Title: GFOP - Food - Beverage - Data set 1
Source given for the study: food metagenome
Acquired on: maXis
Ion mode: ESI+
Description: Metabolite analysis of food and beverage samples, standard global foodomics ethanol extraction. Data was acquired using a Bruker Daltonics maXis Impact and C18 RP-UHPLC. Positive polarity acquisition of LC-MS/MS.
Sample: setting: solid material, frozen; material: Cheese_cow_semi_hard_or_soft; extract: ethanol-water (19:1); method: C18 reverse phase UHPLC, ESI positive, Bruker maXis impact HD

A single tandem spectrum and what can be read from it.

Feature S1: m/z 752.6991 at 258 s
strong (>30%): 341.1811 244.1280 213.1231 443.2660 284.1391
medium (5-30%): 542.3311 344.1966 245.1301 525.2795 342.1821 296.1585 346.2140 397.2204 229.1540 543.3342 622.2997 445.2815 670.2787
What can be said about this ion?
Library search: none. Formula: undetermined.
